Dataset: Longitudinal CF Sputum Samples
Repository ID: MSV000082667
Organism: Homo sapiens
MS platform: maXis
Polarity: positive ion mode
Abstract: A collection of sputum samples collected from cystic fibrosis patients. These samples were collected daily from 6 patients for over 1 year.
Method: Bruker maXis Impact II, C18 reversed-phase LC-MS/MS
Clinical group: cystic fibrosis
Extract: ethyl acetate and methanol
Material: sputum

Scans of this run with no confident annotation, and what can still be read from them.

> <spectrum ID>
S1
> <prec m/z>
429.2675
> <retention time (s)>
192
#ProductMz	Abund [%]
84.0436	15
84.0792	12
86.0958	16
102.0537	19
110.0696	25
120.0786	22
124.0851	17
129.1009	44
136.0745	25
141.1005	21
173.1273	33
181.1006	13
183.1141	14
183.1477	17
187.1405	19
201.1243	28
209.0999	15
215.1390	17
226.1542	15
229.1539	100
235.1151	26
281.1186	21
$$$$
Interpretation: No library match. No confident formula. Small ions: 102.0537 C4H8NO2+, 86.0958 C5H12N+, 84.0436 C4H6NO+. Often a marker: 86.0958 (leucine or isoleucine immonium), 84.0436 (glutamate or glutamine fragment); isomers are possible.

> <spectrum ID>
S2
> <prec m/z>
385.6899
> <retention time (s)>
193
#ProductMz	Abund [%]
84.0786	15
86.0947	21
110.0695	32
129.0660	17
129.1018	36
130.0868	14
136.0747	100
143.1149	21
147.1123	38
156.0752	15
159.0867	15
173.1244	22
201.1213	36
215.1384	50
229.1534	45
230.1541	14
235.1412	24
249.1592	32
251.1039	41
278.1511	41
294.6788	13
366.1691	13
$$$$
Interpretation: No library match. No confident formula. Small ions: 156.0752 C6H10N3O2+, 129.1018 C6H13N2O+.

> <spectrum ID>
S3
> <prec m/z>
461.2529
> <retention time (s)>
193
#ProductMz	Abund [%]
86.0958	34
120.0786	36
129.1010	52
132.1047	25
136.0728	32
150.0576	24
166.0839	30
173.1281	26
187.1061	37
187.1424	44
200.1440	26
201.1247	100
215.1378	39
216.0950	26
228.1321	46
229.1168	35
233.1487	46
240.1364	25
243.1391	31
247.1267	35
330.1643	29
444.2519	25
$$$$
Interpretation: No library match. No confident formula. Small ions: 86.0958 C5H12N+. Often a marker: 86.0958 (leucine or isoleucine immonium); isomers are possible.

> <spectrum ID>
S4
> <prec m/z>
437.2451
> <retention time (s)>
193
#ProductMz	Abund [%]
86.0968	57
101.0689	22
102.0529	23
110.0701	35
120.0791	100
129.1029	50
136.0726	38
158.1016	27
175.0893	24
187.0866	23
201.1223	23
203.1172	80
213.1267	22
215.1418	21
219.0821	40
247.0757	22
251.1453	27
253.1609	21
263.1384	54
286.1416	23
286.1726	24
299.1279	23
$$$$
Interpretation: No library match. No confident formula. Small ions: 120.0791 C8H10N+, 110.0701 C5H8N3+. Often a marker: 120.0791 (phenylalanine immonium), 110.0701 (histidine immonium); isomers are possible.

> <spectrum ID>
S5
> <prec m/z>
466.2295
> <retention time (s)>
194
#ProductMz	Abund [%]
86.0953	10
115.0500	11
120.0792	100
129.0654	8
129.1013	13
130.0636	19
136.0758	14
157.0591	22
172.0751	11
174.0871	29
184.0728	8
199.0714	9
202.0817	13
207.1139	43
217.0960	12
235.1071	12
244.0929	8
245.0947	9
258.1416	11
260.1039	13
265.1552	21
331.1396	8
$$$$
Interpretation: Ion C21H32N5O7+, likely [M+H]+ of C21H31N5O7; structure open. Confidence 0.88.
Possible structures for C21H31N5O7 [M+H]+ (probability): CC(C)C(NC(=O)C(Cc1ccccc1)NC(=O)C(CO)NC(=O)C(N)CC(N)=O)C(=O)O (in silico) 15%; something else 85%
Peaks: 265.1552 C17H19N3+•; 260.1039 C18H14NO+; 245.0947 C18H13O+; 235.1071 C12H15N2O3+; 217.0960 C12H13N2O2+; 202.0817 C7H12N3O4+; 172.0751 C11H10NO+; 157.0591 C6H9N2O3+; 130.0636 C9H8N+; 129.1013 C6H13N2O+; 129.0654 C5H9N2O2+; 120.0792 C8H10N+; 115.0500 C4H7N2O2+; 86.0953 C5H12N+

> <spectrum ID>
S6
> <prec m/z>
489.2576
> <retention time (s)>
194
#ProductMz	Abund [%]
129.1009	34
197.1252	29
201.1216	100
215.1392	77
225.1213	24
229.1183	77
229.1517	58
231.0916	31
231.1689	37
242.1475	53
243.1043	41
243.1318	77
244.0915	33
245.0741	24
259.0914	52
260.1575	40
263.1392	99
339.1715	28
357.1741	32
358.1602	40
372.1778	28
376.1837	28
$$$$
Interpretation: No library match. No confident formula.

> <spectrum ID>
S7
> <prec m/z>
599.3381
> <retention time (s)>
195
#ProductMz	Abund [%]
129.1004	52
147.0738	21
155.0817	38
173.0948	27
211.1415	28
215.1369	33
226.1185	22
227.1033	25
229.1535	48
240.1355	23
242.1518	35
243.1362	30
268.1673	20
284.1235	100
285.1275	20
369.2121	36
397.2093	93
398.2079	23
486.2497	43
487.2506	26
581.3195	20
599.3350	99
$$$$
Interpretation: Ion C27H47N6O9+, likely [M+H]+ of C27H46N6O9; structure open. Confidence 0.76.
Peaks: 599.3350 precursor; 487.2506 C25H35N4O6+; 268.1673 C18H22NO+; 243.1362 C16H19O2+; 242.1518 C16H20NO+; 229.1535 C11H21N2O3+; 227.1033 C11H11N6+; 226.1185 C12H18O4+•; 215.1369 C10H19N2O3+; 211.1415 C9H17N5O+•; 173.0948 C12H13O+

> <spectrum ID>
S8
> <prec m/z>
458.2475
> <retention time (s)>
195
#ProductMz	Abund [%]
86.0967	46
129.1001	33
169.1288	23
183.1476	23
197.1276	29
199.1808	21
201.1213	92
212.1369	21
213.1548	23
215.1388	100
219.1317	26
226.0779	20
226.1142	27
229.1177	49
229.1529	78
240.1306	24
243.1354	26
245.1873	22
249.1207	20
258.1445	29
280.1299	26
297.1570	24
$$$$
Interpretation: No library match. No confident formula.

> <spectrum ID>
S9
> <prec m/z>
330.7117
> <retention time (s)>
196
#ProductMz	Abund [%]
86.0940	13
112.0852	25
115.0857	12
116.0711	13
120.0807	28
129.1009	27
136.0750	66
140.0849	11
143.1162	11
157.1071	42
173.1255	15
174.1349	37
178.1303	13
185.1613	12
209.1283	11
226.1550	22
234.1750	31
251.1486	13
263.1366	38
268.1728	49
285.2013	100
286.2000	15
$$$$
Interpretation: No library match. No confident formula. Small ions: 120.0807 C8H10N+, 115.0857 C5H11N2O+. Often a marker: 120.0807 (phenylalanine immonium); isomers are possible.

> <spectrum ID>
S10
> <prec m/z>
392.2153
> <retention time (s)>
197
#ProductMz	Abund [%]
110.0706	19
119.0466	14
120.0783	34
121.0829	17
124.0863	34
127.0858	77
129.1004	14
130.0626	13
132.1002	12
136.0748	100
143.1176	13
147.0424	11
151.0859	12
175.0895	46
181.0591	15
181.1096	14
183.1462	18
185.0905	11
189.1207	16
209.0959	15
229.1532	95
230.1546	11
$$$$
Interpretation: Ion formula probably C20H30N3O5+. A better scan would help confirm this. Confidence 0.73.
Possible structures for C20H29N3O5 [M+H]+ (probability): Tyr-Pro-Ile, CCC(C)C(NC(=O)C1CCCN1C(=O)C(N)Cc1ccc(O)cc1)C(=O)O 14%; Tyr-Leu-Pro, CC(C)CC(NC(=O)C(N)Cc1ccc(O)cc1)C(=O)N1CCCC1C(=O)O 5%; Tyr-Pro-Leu, CC(C)CC(NC(=O)C1CCCN1C(=O)C(N)Cc1ccc(O)cc1)C(=O)O 4%; Leu-Tyr-Pro, CC(C)CC(N)C(=O)NC(Cc1ccc(O)cc1)C(=O)N1CCCC1C(=O)O 3%; Tyr-Ile-Pro, CCC(C)C(NC(=O)C(N)Cc1ccc(O)cc1)C(=O)N1CCCC1C(=O)O 3%; something else 71%
Peaks: 229.1532 C11H21N2O3+; 185.0905 C8H13N2O3+; 181.0591 C8H9N2O3+; 151.0859 C8H11N2O+; 147.0424 C9H7O2+; 143.1176 C7H15N2O+; 136.0748 C8H10NO+; 132.1002 C6H14NO2+; 127.0858 C6H11N2O+; 124.0863 C6H10N3+; 119.0466 C6H5N3+•; 110.0706 C5H8N3+

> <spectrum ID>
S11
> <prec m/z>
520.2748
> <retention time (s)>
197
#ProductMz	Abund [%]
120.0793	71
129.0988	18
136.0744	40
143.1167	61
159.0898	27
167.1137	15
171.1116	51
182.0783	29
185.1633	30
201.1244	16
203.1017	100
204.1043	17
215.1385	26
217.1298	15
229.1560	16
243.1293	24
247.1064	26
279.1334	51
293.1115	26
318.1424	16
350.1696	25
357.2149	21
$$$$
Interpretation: Ion formula probably C25H38N5O7+. Confidence 0.57.
Peaks: 357.2149 C21H29N2O3+; 350.1696 C17H24N3O5+; 318.1424 C16H20N3O4+; 293.1115 C14H17N2O5+; 279.1334 C14H19N2O4+; 247.1064 C13H15N2O3+; 243.1293 C6H19N4O6+; 215.1385 C10H19N2O3+; 203.1017 C8H15N2O4+; 201.1244 C12H15N3+•; 185.1633 C10H21N2O+; 182.0783 C7H10N4O2+•; 171.1116 C8H15N2O2+; 167.1137 C4H15N4O3+; 159.0898 C10H11N2+; 143.1167 C7H15N2O+; 136.0744 C8H10NO+; 120.0793 C8H10N+

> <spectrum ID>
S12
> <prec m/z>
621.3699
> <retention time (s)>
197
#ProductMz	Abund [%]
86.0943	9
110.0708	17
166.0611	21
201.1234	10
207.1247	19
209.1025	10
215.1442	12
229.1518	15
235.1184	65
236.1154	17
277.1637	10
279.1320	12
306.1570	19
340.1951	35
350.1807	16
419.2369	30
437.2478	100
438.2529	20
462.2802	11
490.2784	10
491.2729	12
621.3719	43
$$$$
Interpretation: Ion C29H49N8O7+, likely [M+H]+ of C29H48N8O7; structure open. Confidence 0.88.
Peaks: 621.3719 precursor; 437.2478 C20H33N6O5+; 419.2369 C20H31N6O4+; 350.1807 C16H24N5O4+; 340.1951 C15H26N5O4+; 306.1570 C19H20N3O+; 236.1154 C15H14N3+; 209.1025 C9H13N4O2+; 207.1247 C12H17NO2+•; 166.0611 C9H10O3+•; 110.0708 C5H8N3+

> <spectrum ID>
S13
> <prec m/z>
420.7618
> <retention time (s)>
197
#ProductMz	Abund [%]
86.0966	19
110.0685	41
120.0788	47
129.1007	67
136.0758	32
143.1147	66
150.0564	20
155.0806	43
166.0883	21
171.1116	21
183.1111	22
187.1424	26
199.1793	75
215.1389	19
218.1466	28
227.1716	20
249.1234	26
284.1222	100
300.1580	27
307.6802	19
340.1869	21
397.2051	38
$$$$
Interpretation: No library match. No confident formula. Small ions: 155.0806 C7H11N2O2+, 86.0966 C5H12N+. Often a marker: 86.0966 (leucine or isoleucine immonium); isomers are possible.

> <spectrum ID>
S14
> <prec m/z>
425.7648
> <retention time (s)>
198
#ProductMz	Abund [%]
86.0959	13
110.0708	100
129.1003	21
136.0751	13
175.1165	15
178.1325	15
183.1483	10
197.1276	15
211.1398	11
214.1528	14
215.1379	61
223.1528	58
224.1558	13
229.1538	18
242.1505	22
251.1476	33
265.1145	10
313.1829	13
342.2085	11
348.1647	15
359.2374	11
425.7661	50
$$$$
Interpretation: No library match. No confident formula. Small ions: 136.0751 C8H10NO+, 86.0959 C5H12N+.

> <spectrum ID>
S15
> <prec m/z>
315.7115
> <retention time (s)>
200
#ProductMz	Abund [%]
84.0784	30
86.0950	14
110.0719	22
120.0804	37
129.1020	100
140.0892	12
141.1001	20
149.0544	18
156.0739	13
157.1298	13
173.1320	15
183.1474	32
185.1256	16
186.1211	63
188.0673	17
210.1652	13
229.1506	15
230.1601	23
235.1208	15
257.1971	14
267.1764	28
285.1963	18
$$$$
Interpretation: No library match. No confident formula. Small ions: 86.0950 C5H12N+.
